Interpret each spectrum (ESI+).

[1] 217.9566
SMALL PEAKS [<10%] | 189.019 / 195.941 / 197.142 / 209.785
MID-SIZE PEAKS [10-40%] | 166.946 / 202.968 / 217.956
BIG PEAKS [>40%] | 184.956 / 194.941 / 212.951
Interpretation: Reads as inorganic or metal-containing ion. Estimated probability 0.80. tR 0.4 min.

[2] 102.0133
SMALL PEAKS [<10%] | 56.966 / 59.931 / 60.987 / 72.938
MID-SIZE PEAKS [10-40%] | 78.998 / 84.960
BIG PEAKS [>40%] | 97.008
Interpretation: Reads as inorganic or metal-containing ion. Estimated probability 0.80. tR 1.6 min.

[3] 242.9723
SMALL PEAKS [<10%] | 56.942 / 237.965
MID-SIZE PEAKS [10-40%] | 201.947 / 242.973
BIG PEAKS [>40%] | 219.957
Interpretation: Reads as inorganic or metal-containing ion. Estimated probability 0.65. tR 2.8 min.

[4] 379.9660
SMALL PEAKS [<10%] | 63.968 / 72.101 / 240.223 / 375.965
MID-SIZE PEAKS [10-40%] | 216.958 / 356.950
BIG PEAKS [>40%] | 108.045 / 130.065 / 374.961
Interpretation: Not annotated. tR 2.9 min.

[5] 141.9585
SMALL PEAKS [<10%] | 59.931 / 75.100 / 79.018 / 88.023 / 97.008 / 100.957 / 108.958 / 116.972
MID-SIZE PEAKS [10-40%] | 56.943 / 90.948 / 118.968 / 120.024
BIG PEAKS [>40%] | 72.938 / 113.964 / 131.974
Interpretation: Reads as inorganic or metal-containing ion. Estimated probability 0.80. tR 3.7 min.

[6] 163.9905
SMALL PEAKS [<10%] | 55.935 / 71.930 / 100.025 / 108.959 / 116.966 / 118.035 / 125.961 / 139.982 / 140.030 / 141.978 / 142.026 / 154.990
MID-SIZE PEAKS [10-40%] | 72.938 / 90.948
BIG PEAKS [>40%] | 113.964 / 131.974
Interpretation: Reads as inorganic or metal-containing ion. Estimated probability 0.80. tR 4.4 min.

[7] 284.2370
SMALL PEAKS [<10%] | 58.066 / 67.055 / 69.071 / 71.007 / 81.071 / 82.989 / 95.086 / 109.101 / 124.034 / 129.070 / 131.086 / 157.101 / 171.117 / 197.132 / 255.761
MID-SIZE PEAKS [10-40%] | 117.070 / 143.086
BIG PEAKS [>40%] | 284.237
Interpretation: Ion C20H30N+, likely [M+H]+ of C20H29N; structure open. Estimated probability 0.89. tR 5.1 min.
Structure candidates for C20H29N [M+H]+, most likely first: CN(C)CCC=C1c2ccccc2CCC2CCCCC12 (28%) | other (72%)

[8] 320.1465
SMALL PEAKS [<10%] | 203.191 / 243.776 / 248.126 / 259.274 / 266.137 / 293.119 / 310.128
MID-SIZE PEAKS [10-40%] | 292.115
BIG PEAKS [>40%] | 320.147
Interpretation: Precursor loses C2H4 to 292.115. Fragments: 292.115 C13H19NNaO5+, 266.137 C12H21NNaO4+. Best ion formula, uncertain: C15H23NNaO5+. Estimated probability 0.54. tR 5.3 min.

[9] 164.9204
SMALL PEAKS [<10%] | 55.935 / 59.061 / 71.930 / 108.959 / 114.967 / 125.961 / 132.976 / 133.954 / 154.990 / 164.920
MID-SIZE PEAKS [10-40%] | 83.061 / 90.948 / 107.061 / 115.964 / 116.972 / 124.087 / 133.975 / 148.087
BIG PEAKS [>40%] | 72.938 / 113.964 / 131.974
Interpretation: Not annotated. tR 8.4 min.

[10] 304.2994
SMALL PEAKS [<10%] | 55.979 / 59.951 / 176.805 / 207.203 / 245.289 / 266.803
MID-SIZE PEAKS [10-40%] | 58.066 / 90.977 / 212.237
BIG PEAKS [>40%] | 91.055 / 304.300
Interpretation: Composition C21H38N+; not identified further. Class: Benzene and substituted derivatives. This scan alone may not settle the call. Estimated probability 0.96. tR 11.9 min.

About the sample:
Acquired on: Q Exactive
Study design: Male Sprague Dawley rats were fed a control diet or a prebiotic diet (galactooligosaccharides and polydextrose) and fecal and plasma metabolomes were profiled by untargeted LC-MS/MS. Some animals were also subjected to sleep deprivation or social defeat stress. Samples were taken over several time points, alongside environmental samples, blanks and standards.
Sample metadata: run type: standard; method: C18 reverse phase, positive mode, Q Exactive; material: standard mix of sulfamethazine, sulfamethizole, sulfachloropyridazine, amitriptyline, coumarin 314
Study: ONR Primary - Stool and Plasma
